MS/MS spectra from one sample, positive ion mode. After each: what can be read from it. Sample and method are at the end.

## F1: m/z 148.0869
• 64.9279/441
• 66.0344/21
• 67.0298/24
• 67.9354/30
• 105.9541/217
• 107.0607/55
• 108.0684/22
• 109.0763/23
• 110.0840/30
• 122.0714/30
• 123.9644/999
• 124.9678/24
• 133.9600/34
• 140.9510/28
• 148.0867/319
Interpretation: Ion formula probably C8H10N3+. Some main peaks are unassigned, so the spectrum may be mixed. tR 5.6 min.

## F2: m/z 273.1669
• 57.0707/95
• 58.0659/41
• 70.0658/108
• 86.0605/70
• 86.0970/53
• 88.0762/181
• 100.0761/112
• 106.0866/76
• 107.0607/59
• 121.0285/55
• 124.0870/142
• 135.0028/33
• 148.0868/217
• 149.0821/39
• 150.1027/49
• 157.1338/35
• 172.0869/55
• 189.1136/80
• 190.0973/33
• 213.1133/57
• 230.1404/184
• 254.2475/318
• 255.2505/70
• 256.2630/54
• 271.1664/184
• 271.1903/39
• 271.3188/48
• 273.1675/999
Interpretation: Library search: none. No confident formula. By mass alone: 157.1338 C8H17N2O+, 150.1027 C8H12N3+, 149.0821 C7H9N4+, 148.0868 C8H10N3+, 124.0870 C6H10N3+, 106.0866 C4H12NO2+. tR 5.6 min.

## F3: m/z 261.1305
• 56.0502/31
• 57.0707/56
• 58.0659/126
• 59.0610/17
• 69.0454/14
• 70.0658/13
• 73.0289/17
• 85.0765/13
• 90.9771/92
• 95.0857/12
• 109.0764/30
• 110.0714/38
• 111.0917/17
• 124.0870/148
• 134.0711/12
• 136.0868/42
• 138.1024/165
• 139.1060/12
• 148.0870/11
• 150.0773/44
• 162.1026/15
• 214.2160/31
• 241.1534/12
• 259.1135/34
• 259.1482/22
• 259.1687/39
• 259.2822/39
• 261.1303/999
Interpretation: Ion formula probably C10H22NaO6+. Another ion of the same compound would help confirm this. tR 5.6 min.

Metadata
Species: Mus musculus
Acquired on: Q Exactive
Run type: standard
Method: C8 column, positive mode, Q Exactive
Data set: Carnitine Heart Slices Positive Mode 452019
